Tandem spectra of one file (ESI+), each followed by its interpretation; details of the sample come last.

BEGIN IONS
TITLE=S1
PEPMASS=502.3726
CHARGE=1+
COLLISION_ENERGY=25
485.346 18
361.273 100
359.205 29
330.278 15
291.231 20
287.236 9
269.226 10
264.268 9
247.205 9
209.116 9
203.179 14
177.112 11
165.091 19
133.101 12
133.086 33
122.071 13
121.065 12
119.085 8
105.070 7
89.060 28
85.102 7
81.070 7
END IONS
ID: The ion is C27H52NO7+. The spectrum may be mixed. tR 1.6 min.

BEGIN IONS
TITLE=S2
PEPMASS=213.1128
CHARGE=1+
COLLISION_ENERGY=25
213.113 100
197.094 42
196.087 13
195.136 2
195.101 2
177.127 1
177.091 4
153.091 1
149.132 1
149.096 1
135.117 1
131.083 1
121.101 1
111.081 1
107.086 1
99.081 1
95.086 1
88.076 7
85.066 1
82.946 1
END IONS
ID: C12H13N4+; most likely C12H12N4 as [M+H]+. No structure assigned. tR 1.6 min.
Peak formulas, by exact mass: 213.113: precursor; 197.094: C12H11N3+•; 196.087: C12H10N3+ (NH3 lost)
Chance of each structure for C12H12N4 [M+H]+: carbazole-3,6,9-triamine, Nc1ccc2c(c1)c1cc(N)ccc1n2N (12%); carbazole-2,7,9-triamine, Nc1ccc2c3ccc(N)cc3n(N)c2c1 (10%); 5,10-dihydrophenazine-2,8-diamine, Nc1ccc2c(c1)Nc1cc(N)ccc1N2 (5%); biphenylene-2,3,6,7-tetramine, Nc1cc2c(cc1N)-c1cc(N)c(N)cc1-2 (5%); not listed (68%)

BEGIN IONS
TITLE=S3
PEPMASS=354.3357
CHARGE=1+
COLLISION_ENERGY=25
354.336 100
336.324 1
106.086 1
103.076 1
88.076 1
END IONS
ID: Ion formula probably C22H44NO2+. tR 1.7 min.
Peak formulas, by exact mass: 354.336: precursor; 106.086: C4H12NO2+; 103.076: C5H11O2+; 88.076: C4H10NO+

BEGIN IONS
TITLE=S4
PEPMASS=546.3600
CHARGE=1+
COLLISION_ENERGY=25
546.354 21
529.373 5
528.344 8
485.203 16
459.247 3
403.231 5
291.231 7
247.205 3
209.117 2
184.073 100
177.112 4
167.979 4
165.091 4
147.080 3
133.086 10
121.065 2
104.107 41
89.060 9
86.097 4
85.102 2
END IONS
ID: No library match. Formula candidates: C32H52NO4S+ (77% of fragment height). Low-mass fragments fit 133.086 C6H13O3+, 104.107 C5H14NO+, 89.060 C4H9O2+. The spectrum may be mixed. tR 1.7 min.

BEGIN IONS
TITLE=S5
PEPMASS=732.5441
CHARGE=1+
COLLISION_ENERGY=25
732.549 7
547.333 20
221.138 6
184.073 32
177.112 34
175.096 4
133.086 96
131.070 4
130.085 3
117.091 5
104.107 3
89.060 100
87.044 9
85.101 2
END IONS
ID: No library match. Formula: undetermined. Low-mass fragments fit 133.086 C6H13O3+, 89.060 C4H9O2+, 87.044 C4H7O2+. tR 1.7 min.

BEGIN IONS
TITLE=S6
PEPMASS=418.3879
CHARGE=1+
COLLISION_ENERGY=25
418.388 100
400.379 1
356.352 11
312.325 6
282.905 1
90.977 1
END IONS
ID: Tentatively CCCCCCCCCCCCCCCCN(CCOCCO)CCOCCO or a related isomer (C24H51NO4, [M+H]+). tR 1.7 min.
Peak formulas, by exact mass: 418.388: precursor; 400.379: C24H50NO3+ (H2O lost); 356.352: C22H46NO2+ (C2H6O2 lost); 312.325: C20H42NO+ (C4H10O3 lost)
Chance of each structure for C24H51NO4 [M+H]+: CCCCCCCCCCCCCCCCN(CCOCCO)CCOCCO (66%); not listed (34%)

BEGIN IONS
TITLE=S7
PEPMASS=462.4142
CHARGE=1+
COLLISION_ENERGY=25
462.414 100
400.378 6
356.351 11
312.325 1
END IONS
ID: C26H56NO5+; most likely C26H55NO5 as [M+H]+. No structure assigned. tR 1.7 min.
Peak formulas, by exact mass: 462.414: precursor; 400.378: C24H50NO3+ (C2H6O2 lost); 356.351: C22H46NO2+ (C4H10O3 lost); 312.325: C20H42NO+ (C6H14O4 lost)
Chance of each structure for C26H55NO5 [M+H]+: CCCCCCCCCCCCCCCCN(CCOCCO)CCOCCOCCO (in silico) (22%); not listed (78%)

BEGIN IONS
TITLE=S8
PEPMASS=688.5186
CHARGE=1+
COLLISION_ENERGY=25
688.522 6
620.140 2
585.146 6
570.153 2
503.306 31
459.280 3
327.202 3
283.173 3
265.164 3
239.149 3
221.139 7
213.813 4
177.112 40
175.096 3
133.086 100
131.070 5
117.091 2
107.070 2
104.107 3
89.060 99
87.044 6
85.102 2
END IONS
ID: C34H74NO12+; most likely C34H70O12 as [M+NH4]+. No structure assigned. tR 1.7 min.
Peak formulas, by exact mass: 688.522: precursor; 503.306: C22H47O12+ (C12H27N lost); 221.139: C10H21O5+; 177.112: C8H17O4+; 133.086: C6H13O3+; 131.070: C6H11O3+; 89.060: C4H9O2+; 87.044: C4H7O2+
Chance of each structure for C34H70O12 [M+NH4]+: CCCCCCCCCCCCOCCOCCOCCOCCOCCOCCOCCOCCOCCOCCOCCO (36%); CCCCCCCCCCC(C)OCCOCCOCCOCCOCCOCCOCCOCCOCCOCCOCCO (in silico) (4%); not listed (60%)

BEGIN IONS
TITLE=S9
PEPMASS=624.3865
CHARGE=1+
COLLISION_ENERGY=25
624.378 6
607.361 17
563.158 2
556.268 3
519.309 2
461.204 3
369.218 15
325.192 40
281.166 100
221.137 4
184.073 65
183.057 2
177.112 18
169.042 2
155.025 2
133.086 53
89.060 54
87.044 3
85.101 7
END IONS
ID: Ion formula probably C30H59NO10P+. The call may need more than this one scan. tR 1.7 min.
Peak formulas, by exact mass: 607.361: C30H56O10P+ (NH3 lost); 325.192: C18H30O3P+; 184.073: C5H15NO4P+; 177.112: C8H17O4+; 133.086: C6H13O3+; 89.060: C4H9O2+; 85.101: C6H13+

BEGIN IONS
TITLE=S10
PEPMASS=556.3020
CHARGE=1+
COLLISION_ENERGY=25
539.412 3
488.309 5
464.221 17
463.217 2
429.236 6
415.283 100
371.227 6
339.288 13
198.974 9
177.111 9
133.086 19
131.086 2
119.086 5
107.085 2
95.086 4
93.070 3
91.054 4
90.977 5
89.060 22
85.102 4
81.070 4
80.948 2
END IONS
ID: The ion is C28H47NO8P+. tR 1.7 min.

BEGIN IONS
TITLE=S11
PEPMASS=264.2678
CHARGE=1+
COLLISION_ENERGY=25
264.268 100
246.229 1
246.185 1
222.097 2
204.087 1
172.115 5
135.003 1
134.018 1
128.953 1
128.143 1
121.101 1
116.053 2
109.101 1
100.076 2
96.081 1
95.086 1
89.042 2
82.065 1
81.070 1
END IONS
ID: The ion is C18H34N+. This ion alone may not settle the call. tR 1.7 min.

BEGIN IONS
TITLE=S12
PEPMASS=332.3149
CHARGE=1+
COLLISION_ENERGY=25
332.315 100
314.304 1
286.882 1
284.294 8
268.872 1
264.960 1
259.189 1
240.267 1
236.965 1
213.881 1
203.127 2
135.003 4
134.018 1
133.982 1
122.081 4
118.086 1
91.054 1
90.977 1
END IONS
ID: Ion formula probably C19H42NO3+. This scan alone may not settle the call. tR 1.7 min.

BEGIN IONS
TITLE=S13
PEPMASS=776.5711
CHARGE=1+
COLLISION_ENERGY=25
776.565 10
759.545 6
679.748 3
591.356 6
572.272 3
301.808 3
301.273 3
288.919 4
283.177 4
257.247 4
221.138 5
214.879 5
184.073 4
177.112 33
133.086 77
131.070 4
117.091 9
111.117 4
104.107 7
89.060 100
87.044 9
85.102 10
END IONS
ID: Ion formula probably C38H82NO14+. Class: Organooxygen compounds. tR 1.7 min.
Peak formulas, by exact mass: 776.565: precursor; 759.545: C38H79O14+ (NH3 lost); 221.138: C10H21O5+; 177.112: C8H17O4+; 133.086: C6H13O3+; 117.091: C6H13O2+; 89.060: C4H9O2+; 87.044: C4H7O2+; 85.102: C6H13+
Chance of each structure for C38H78O14 [M+NH4]+: CCCCCCCCCCCCOCCOCCOCCOCCOCCOCCOCCOCCOCCOCCOCCOCCOCCO (42%); not listed (58%)

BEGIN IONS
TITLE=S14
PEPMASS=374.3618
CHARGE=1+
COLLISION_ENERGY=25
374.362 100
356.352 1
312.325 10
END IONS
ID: C22H48NO3+; most likely C22H47NO3 as [M+H]+. No structure assigned. tR 1.7 min.
Peak formulas, by exact mass: 374.362: precursor; 356.352: C22H46NO2+ (H2O lost); 312.325: C20H42NO+ (C2H6O2 lost)
Chance of each structure for C22H47NO3 [M+H]+: 2-[hexadecyl-[2-(2-hydroxyethoxy)ethyl]amino]ethanol, CCCCCCCCCCCCCCCCN(CCO)CCOCCO (41%); not listed (59%)

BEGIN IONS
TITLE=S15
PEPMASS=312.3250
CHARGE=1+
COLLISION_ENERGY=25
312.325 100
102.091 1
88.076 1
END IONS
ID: C20H42NO+; most likely C20H41NO as [M+H]+. No structure assigned. tR 1.7 min.
Peak formulas, by exact mass: 312.325: precursor; 102.091: C5H12NO+; 88.076: C4H10NO+
Chance of each structure for C20H41NO [M+H]+: 4-hexadecylmorpholine, CCCCCCCCCCCCCCCCN1CCOCC1 (10%); Icosanamide, CCCCCCCCCCCCCCCCCCCC(N)=O (9%); not listed (81%)

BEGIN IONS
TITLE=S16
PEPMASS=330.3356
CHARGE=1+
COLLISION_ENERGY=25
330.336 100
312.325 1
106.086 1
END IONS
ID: The ion is C20H44NO2+. tR 1.7 min.
Peak formulas, by exact mass: 330.336: precursor; 312.325: C20H42NO+ (H2O lost)

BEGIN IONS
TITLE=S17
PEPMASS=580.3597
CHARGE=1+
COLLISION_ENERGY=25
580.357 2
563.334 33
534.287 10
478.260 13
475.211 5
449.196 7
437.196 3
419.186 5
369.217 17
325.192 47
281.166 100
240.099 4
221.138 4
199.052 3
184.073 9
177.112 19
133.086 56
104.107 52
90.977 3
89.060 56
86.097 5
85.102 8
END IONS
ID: Ion formula probably C29H55ClNO8+. tR 1.7 min.
Peak formulas, by exact mass: 580.357: precursor; 563.334: C29H52ClO8+ (NH3 lost); 281.166: C17H26ClO+; 184.073: C6H15ClNO3+; 85.102: C6H13+

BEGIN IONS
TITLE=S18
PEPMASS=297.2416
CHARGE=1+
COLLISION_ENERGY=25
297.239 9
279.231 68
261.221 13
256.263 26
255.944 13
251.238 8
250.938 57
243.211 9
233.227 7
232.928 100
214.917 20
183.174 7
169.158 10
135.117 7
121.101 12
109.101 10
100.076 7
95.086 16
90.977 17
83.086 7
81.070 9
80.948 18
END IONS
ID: The ion is C18H33O3+. Much of the strong signal is not assigned to this ion. The spectrum may be mixed. tR 1.7 min.

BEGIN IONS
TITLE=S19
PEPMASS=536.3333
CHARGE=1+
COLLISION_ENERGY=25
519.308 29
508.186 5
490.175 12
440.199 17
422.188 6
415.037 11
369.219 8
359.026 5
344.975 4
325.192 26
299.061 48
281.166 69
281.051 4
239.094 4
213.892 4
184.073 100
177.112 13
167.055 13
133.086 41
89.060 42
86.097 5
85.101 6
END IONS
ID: C26H51NO8P+; most likely C26H50NO8P as [M+H]+. No structure assigned. This scan alone may not settle the call. tR 1.7 min.
Peak formulas, by exact mass: 519.308: C26H48O8P+ (NH3 lost); 184.073: C5H15NO4P+; 177.112: C8H17O4+; 133.086: C6H13O3+; 89.060: C4H9O2+; 86.097: C5H12N+; 85.101: C6H13+

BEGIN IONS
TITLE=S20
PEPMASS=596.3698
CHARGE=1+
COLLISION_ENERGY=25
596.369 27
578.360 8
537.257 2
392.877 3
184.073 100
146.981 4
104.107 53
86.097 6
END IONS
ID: A weak lead: LPC 24:6, C32H54NO7P, [M+H]+. tR 1.7 min.
Peak formulas, by exact mass: 596.369: precursor; 578.360: C32H53NO6P+ (H2O lost); 184.073: C5H15NO4P+; 104.107: C5H14NO+; 86.097: C5H12N+

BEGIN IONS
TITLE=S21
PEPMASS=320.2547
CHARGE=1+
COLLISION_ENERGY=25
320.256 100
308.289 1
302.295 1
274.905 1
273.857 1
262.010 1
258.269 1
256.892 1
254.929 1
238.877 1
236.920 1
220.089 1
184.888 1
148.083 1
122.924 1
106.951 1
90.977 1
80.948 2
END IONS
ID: Ion formula probably C18H35NNaO2+. This ion alone may not settle the call. tR 1.7 min.

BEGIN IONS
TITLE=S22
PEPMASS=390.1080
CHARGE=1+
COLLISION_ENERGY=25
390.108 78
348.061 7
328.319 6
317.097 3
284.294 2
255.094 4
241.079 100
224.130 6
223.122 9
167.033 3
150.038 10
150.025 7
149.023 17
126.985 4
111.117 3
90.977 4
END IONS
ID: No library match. Formula candidates: C16H19F3N3O3S+ (61% of fragment height). Low-mass fragments fit 149.023 C8H5O3+. tR 1.7 min.

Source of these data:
Organism: Homo sapiens
Acquired on: ABI Sciex 6600 TripleTOF
Study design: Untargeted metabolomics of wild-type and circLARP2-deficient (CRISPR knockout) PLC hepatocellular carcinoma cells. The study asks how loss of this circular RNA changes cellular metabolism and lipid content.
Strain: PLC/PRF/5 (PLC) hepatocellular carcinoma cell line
Genotype: wild type
Material: Cultured cells
Sample: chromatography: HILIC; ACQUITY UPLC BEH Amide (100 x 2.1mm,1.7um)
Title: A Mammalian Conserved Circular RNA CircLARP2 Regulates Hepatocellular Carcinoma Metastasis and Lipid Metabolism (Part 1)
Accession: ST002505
